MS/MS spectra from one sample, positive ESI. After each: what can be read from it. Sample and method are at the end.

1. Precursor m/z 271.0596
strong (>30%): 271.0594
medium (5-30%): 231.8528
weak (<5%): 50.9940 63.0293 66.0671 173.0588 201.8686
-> Best ion formula, uncertain: C15H11O5+. RT = 4.2 min

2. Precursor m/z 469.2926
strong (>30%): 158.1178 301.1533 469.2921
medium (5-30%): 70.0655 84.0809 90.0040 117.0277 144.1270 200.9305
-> Best ion formula, uncertain: C27H42NaO5+. This ion alone may not settle the call. Much of the strong signal is not assigned to this ion. RT = 4.2 min

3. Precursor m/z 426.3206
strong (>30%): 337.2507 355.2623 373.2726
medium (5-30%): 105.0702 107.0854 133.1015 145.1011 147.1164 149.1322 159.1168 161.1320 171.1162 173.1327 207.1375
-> [M+NH4]+ of C24H40O5, probably Muricholic acid, CC(CCC(=O)O)C1CCC2C3C(O)C(O)C4CC(O)CCC4(C)C3CCC12C. Class: Steroids and steroid derivatives. (p = 0.70). RT = 4.5 min.
Possible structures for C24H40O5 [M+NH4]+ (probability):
Muricholic acid, CC(CCC(=O)O)C1CCC2C3C(O)C(O)C4CC(O)CCC4(C)C3CCC12C 0.70
CC(CCC(=O)O)C1CCC2C3C(O)CC4CC(O)CCC4(C)C3C(O)CC12C 0.05
something else 0.25
Peak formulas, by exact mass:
105.0702 = C8H9+
107.0854 = C8H11+
133.1015 = C10H13+
145.1011 = C11H13+
147.1164 = C11H15+
149.1322 = C11H17+
159.1168 = C12H15+
161.1320 = C12H17+
171.1162 = C13H15+
173.1327 = C13H17+
207.1375 = C13H19O2+
337.2507 = C24H33O+ loss of H11NO4
355.2623 = C24H35O2+ loss of H9NO3
373.2726 = C24H37O3+ loss of 2 H2O + NH3

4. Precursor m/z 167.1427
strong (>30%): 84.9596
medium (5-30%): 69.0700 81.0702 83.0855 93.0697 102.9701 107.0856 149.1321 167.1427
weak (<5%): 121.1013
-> Composition C11H19O+; not identified further. Much of the strong signal is not assigned to this ion. RT = 4.4 min

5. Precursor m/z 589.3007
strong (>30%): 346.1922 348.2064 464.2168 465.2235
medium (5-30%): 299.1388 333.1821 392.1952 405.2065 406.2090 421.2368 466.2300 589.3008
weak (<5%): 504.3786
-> Ion C33H41N4O6+, likely [M+H]+ of C33H40N4O6; structure open. Class: Tetrapyrroles and derivatives. (p = 0.83). RT = 4.3 min.
Possible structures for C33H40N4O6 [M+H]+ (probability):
CC=C1C(=CC2=NC(=Cc3[nH]c(CC4NC(=O)C(CC)=C4C)c(C)c3CCC(=O)O)C(CCC(=O)O)=C2C)NC(=O)C1C (in silico) 0.10
something else 0.90
Peak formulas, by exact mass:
299.1388 = C17H19N2O3+
333.1821 = C21H23N3O+•
348.2064 = C22H26N3O+
392.1952 = C23H26N3O3+
405.2065 = C26H29O4+
406.2090 = C21H30N2O6+•
464.2168 = C26H30N3O5+
465.2235 = C26H31N3O5+•
589.3008 = precursor

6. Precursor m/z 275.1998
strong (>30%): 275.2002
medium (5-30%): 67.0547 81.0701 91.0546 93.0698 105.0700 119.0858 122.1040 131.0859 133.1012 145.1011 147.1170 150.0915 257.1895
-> Composition C18H27O2+; not identified further. (p = 1.00). RT = 4.0 min.
Peak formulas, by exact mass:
67.0547 = C5H7+
81.0701 = C6H9+
91.0546 = C7H7+
93.0698 = C7H9+
105.0700 = C8H9+
119.0858 = C9H11+
131.0859 = C10H11+
133.1012 = C10H13+
145.1011 = C11H13+
147.1170 = C11H15+
257.1895 = C18H25O+ loss of H2O
275.2002 = precursor

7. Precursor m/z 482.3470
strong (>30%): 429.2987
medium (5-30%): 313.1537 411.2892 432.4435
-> Ion C27H48NO6+, likely [M+NH4]+ of C27H44O6; structure open. Class: Steroids and steroid derivatives. This scan alone may not settle the call. (p = 0.90). RT = 4.3 min.
Possible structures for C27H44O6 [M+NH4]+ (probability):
Ecdysone, CC(C(O)CCC(C)(C)O)C1CCC2(O)C3=CC(=O)C4CC(O)C(O)CC4(C)C3CCC12C 0.12
CC(=CCCC(C)C1CCC2C3C(O)C(O)C4CC(O)CCC4(C)C3CC(O)C12C)C(=O)O 0.03
CC(CCCC(C)C1CCC2C3C(CCC12C)C1(C)CCC(O)(O)CC1=CC3(O)O)C(=O)O 0.03
something else 0.82
Peak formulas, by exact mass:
411.2892 = C27H39O3+ loss of H9NO3
429.2987 = C27H41O4+ loss of 2 H2O + NH3

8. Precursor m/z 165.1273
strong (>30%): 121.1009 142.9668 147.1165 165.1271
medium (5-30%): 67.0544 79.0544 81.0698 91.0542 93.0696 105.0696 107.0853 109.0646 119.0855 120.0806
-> Neutral losses: H2O to 147.1165, C2H6O to 119.0855, C4H8 to 109.0646. Fragments with one fitting formula: 147.1165 C11H15+, 121.1009 C9H13+, 120.0806 C8H10N+, 119.0855 C9H11+, 109.0646 C7H9O+, 107.0853 C8H11+, 105.0696 C8H9+, 93.0696 C7H9+, 91.0542 C7H7+, 81.0698 C6H9+, 79.0544 C6H7+, 67.0544 C5H7+. Often a marker: 91.0542 (benzyl or tropylium); isomers are possible. No formula scored well. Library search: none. RT = 4.0 min

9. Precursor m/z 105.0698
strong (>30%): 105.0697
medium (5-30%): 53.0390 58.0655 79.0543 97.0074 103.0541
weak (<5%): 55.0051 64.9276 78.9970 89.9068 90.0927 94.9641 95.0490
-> Composition C8H9+; not identified further. This scan alone may not settle the call. RT = 4.1 min

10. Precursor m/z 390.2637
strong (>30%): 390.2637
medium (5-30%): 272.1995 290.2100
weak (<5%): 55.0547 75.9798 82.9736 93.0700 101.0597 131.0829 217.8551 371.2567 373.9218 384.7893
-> Composition C23H36NO4+; not identified further. This scan alone may not settle the call. (p = 0.95). RT = 4.2 min.
Peak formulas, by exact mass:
55.0547 = C4H7+
93.0700 = C7H9+
101.0597 = C5H9O2+
272.1995 = C18H26NO+
290.2100 = C18H28NO2+
390.2637 = precursor

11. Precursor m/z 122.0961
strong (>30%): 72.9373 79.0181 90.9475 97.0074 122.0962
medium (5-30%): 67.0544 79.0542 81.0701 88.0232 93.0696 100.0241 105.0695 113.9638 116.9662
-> Composition C8H12N+; not identified further. This scan alone may not settle the call. RT = 4.1 min

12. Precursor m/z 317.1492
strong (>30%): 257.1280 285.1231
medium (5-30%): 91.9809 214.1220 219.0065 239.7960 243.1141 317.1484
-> Ion C17H21N2O4+, likely [M+H]+ of C17H20N2O4; structure open. (p = 0.81). RT = 4.1 min.
Peak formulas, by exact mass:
214.1220 = C14H16NO+
257.1280 = C15H17N2O2+ loss of C2H4O2
285.1231 = C16H17N2O3+ loss of CH4O
317.1484 = precursor

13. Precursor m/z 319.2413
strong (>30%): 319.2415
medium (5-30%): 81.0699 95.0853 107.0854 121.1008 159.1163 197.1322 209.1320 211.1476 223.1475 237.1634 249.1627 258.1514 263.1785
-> Best ion formula, uncertain: C24H31+. (p = 0.77). RT = 4.5 min.
Peak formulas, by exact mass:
81.0699 = C6H9+
95.0853 = C7H11+
107.0854 = C8H11+
121.1008 = C9H13+
159.1163 = C12H15+
197.1322 = C15H17+
209.1320 = C16H17+
211.1476 = C16H19+
223.1475 = C17H19+ loss of C7H12
237.1634 = C18H21+ loss of C6H10
249.1627 = C19H21+ loss of C5H10
263.1785 = C20H23+ loss of C4H8
319.2415 = precursor

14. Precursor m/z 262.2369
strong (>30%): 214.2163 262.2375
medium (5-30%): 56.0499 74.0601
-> Ion C14H32NO3+, likely [M+H]+ of C14H31NO3; structure open. (p = 0.84). RT = 4.4 min.
Peak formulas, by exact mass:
56.0499 = C3H6N+
74.0601 = C3H8NO+
214.2163 = C13H28NO+ loss of CH4O2
262.2375 = precursor

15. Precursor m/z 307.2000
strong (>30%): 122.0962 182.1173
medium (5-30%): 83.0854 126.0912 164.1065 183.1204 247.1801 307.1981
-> Best ion formula, uncertain: C17H27N2O3+. (p = 0.51). RT = 4.1 min.
Peak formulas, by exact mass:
83.0854 = C6H11+
122.0962 = C8H12N+
126.0912 = C7H12NO+
164.1065 = C10H14NO+
182.1173 = C10H16NO2+
247.1801 = C15H23N2O+ loss of C2H4O2
307.1981 = precursor

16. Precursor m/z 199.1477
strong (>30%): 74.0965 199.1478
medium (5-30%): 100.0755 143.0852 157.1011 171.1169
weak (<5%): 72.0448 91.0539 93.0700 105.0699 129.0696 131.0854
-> Composition C15H19+; not identified further. (p = 1.00). RT = 4.5 min.
Peak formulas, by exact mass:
91.0539 = C7H7+
93.0700 = C7H9+
105.0699 = C8H9+ loss of C7H10
129.0696 = C10H9+ loss of C5H10
131.0854 = C10H11+ loss of C5H8
143.0852 = C11H11+ loss of C4H8
157.1011 = C12H13+ loss of C3H6
171.1169 = C13H15+ loss of C2H4
199.1478 = precursor

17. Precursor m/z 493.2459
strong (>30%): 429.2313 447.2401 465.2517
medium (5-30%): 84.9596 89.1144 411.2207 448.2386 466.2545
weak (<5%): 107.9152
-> Neutral losses: CO to 465.2517, CH2O2 to 447.2401, CH2O2 + H2O to 429.2313. Candidate ion formulas, none certain: C26H38ClN2O5+ 0.08. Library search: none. RT = 4.5 min

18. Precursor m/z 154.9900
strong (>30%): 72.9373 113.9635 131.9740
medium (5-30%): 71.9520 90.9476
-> Reads as inorganic or metal-containing ion. (p = 0.80). RT = 4.0 min

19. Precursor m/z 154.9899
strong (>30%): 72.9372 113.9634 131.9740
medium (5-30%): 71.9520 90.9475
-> Reads as inorganic or metal-containing ion. (p = 0.80). RT = 4.5 min

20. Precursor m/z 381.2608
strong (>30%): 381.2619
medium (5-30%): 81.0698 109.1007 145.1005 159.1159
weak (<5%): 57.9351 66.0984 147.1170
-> Best ion formula, uncertain: C22H37O5+. This scan alone may not settle the call. (p = 0.58). RT = 4.5 min.
Peak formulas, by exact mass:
81.0698 = C6H9+
109.1007 = C8H13+
145.1005 = C11H13+
147.1170 = C11H15+
159.1159 = C12H15+
381.2619 = precursor

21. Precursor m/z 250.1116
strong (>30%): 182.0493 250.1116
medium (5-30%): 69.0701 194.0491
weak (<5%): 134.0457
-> Tentatively N-(3-methylbut-2-enyl)-2-methylsulfanyl-7H-purin-6-amine, CSc1nc(NCC=C(C)C)c2[nH]cnc2n1 (C11H15N5S, [M+H]+). (p = 0.62). RT = 4.2 min.
Possible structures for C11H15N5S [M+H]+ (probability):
N-(3-methylbut-2-enyl)-2-methylsulfanyl-7H-purin-6-amine, CSc1nc(NCC=C(C)C)c2[nH]cnc2n1 0.62
something else 0.38
Peak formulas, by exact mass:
69.0701 = C5H9+
134.0457 = C5H4N5+
182.0493 = C6H8N5S+ loss of C5H8
194.0491 = C7H8N5S+ loss of C4H8
250.1116 = precursor

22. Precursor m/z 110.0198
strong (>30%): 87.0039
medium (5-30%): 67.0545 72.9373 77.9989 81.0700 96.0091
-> No formula scored well. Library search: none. RT = 4.4 min

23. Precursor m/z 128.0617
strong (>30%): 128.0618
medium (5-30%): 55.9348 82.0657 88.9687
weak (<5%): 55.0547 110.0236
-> Reads as inorganic or metal-containing ion. This scan alone may not settle the call. (p = 0.78). RT = 4.5 min

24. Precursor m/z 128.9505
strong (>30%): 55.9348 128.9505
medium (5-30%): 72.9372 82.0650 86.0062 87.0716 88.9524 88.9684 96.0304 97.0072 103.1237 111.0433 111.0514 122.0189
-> Reads as inorganic or metal-containing ion. (p = 0.80). RT = 4.2 min

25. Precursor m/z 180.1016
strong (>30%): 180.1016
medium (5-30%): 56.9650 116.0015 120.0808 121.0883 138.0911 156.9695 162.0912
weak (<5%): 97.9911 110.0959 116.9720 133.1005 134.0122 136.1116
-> Composition C10H14NO2+; not identified further. This scan alone may not settle the call. (p = 0.97). RT = 4.0 min.
Peak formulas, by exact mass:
110.0959 = C7H12N+ loss of C3H2O2
120.0808 = C8H10N+ loss of C2H4O2
121.0883 = C8H11N+•
136.1116 = C9H14N+ loss of CO2
138.0911 = C8H12NO+ loss of C2H2O
162.0912 = C10H12NO+ loss of H2O
180.1016 = precursor

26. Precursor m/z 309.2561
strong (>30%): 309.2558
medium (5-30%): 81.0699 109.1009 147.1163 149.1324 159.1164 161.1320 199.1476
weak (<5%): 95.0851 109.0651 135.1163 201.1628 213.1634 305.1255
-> Best ion formula, uncertain: C23H33+. This ion alone may not settle the call. (p = 0.57). RT = 4.5 min.
Peak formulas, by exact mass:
81.0699 = C6H9+
95.0851 = C7H11+
109.1009 = C8H13+
135.1163 = C10H15+
147.1163 = C11H15+
149.1324 = C11H17+
159.1164 = C12H15+
161.1320 = C12H17+
199.1476 = C15H19+
201.1628 = C15H21+
213.1634 = C16H21+ loss of C7H12
309.2558 = precursor

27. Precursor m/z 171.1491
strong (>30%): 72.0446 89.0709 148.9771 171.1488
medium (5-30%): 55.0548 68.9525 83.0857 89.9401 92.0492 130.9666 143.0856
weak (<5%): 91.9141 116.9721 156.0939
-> Ion C9H19N2O+, likely [M+H]+ of C9H18N2O; structure open. (p = 0.87). RT = 4.2 min.
Possible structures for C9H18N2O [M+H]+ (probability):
3-Cyclohexyl-1,1-dimethylurea, CN(C)C(=O)NC1CCCCC1 0.33
something else 0.67
Peak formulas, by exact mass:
55.0548 = C4H7+
72.0446 = C3H6NO+ loss of C6H13N
83.0857 = C6H11+ loss of C3H8N2O
89.0709 = C3H9N2O+ loss of C6H10
92.0492 = C6H6N+ loss of C3H13NO
171.1488 = precursor

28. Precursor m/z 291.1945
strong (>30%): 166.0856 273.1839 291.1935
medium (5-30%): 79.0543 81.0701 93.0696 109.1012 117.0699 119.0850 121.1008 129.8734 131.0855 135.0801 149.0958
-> Best ion formula, uncertain: C18H27O3+. (p = 0.66). RT = 4.1 min.
Peak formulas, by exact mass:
79.0543 = C6H7+
81.0701 = C6H9+
93.0696 = C7H9+
109.1012 = C8H13+
117.0699 = C9H9+
119.0850 = C9H11+
121.1008 = C9H13+
131.0855 = C10H11+
135.0801 = C9H11O+
149.0958 = C10H13O+
273.1839 = C18H25O2+ loss of H2O
291.1935 = precursor

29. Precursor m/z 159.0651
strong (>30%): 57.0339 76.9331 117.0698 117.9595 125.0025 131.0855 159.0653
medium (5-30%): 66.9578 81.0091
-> Best ion formula, uncertain: C7H11O4+. This scan alone may not settle the call. RT = 4.2 min

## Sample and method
Species: Mus musculus
Mass spectrometer: Q Exactive
Preparation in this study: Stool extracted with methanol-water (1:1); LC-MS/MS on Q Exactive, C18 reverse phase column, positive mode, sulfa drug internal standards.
Extract: methanol-water (1:1)
Method: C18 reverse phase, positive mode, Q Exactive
Latitude and longitude as deposited: 42.06 N, 87.67 W
Sleep: ad libitum
Treatment: MV
Strain: C57BL/6N
Time: post stress
Material: stool
Data set: ONR Primary - Stool
Repository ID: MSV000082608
